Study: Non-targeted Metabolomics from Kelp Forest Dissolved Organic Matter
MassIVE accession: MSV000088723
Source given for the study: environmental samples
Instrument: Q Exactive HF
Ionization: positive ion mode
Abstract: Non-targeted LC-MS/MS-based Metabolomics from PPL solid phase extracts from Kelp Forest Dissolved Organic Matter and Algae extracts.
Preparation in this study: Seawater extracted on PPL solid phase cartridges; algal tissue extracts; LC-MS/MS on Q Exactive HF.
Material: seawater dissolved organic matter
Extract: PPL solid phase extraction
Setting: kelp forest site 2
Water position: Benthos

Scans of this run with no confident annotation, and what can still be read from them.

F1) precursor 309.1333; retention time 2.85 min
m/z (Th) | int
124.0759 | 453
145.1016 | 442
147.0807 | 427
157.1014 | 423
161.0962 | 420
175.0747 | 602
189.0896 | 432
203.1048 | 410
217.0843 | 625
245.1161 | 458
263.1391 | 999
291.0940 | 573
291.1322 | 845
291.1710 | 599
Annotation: Mass differences fit C6H10O5 to 147.0807. Fragments with one fitting formula: 161.0962 C11H13O+, 157.1014 C12H13+, 145.1016 C11H13+, 124.0759 C7H10NO+. No confident formula. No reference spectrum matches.

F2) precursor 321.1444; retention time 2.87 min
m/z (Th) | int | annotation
122.0604 | 450 | C7H8NO+
157.1009 | 247 | C12H13+
173.0962 | 191 | C12H13O+
187.0745 | 209 | 
187.1116 | 204 | C13H15O+
201.0903 | 233 | 
229.0882 | 185 | 
229.1230 | 163 | C15H17O2+
257.1193 | 221 | 
275.0939 | 192 | 
275.1269 | 210 | 
289.1189 | 296 | C15H17N2O4+
303.1311 | 351 | 
321.1436 | 999 | C16H21N2O5+ (precursor)
Annotation: Likely formula C16H20N2O5 ([M+H]+, ion C16H21N2O5+).
Candidates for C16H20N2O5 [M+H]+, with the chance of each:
- CC1CCC2C(OC(=O)C23CCN=N3)C(C)(O)C12C=CC(=O)O2 0.20
- CC1CCC2C(OC(=O)C23CCN=N3)C2(C)OC(=O)C=CC12O 0.10
- none of these 0.70

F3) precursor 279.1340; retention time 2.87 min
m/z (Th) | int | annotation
120.0809 | 296 | C8H10N+
145.1013 | 199 | C11H13+
151.0751 | 230 | C9H11O2+
159.0803 | 227 | C11H11O+
173.0958 | 226 | C12H13O+
187.0745 | 174 | 
187.1112 | 190 | 
205.0837 | 194 | 
219.1383 | 194 | 
229.1356 | 251 | 
233.1192 | 222 | 
247.1350 | 314 | 
261.1206 | 324 | 
279.1335 | 999 | C14H19N2O4+ (precursor)
Annotation: Tentative composition C14H19N2O4+. Possibly formed in the source.

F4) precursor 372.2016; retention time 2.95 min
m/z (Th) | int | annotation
57.0705 | 82 | C4H9+
74.0970 | 999 | C4H12N+
88.0398 | 922 | C3H6NO2+
95.0859 | 425 | C7H11+
99.0443 | 93 | C5H7O2+
119.0855 | 75 | C9H11+
155.1064 | 122 | C9H15O2+
175.1115 | 252 | C12H15O+
202.1224 | 127 | C13H16NO+
203.1067 | 267 | C13H15O2+
234.1487 | 112 | C14H20NO2+
294.1696 | 93 | 
337.1273 | 88 | 
354.1915 | 275 | C18H28NO6+
Annotation: Likely formula C18H29NO7 ([M+H]+, ion C18H30NO7+).

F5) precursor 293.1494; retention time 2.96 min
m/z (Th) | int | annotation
131.0858 | 171 | C10H11+
136.0753 | 144 | C8H10NO+
145.1014 | 171 | C11H13+
159.0808 | 195 | C11H11O+
173.0966 | 217 | C12H13O+
187.0741 | 215 | 
187.1115 | 161 | C13H15O+
201.0906 | 230 | C13H13O2+
229.0846 | 188 | 
247.0972 | 188 | C14H15O4+
248.1281 | 291 | C14H18NO3+
275.0979 | 139 | 
275.1371 | 239 | 
293.1494 | 999 | C15H21N2O4+ (precursor)
Annotation: Tentative composition C15H21N2O4+. This scan alone may not settle the call.

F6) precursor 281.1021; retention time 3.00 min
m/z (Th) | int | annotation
99.0445 | 180 | C5H7O2+
119.0855 | 216 | C9H11+
145.1014 | 211 | C11H13+
147.0806 | 241 | C10H11O+
161.0958 | 239 | C11H13O+
175.0743 | 234 | 
189.0906 | 268 | C12H13O2+
193.0838 | 178 | 
207.0775 | 999 | 
217.0851 | 230 | 
221.0912 | 204 | 
235.0940 | 227 | 
249.1231 | 173 | 
263.0992 | 165 | 
Annotation: Likely formula C14H16O6 ([M+H]+, ion C14H17O6+).

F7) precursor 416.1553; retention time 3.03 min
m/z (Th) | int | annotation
57.0705 | 112 | C4H9+
59.0501 | 40 | C3H7O+
74.0970 | 999 | 
89.0602 | 66 | C4H9O2+
103.0392 | 182 | C4H7O3+
119.0856 | 46 | C9H11+
152.0704 | 37 | 
171.1167 | 37 | 
299.1262 | 39 | 
317.1007 | 57 | 
318.2795 | 50 | 
335.1144 | 49 | 
363.1061 | 40 | 
381.1183 | 46 | C18H21O9+
Annotation: Tentative composition C18H26NO10+.

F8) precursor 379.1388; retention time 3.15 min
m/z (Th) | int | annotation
74.0969 | 186 | 
173.0961 | 181 | C12H13O+
199.1113 | 161 | C14H15O+
215.1067 | 165 | C14H15O2+
227.1045 | 212 | 
241.1221 | 160 | C16H17O2+
255.1026 | 158 | C16H15O3+
273.1143 | 174 | 
287.1305 | 223 | 
315.1280 | 261 | 
333.1412 | 173 | 
347.1615 | 999 | 
361.1358 | 220 | 
379.1345 | 412 | 
Annotation: Likely formula C19H22O8 ([M+H]+, ion C19H23O8+).
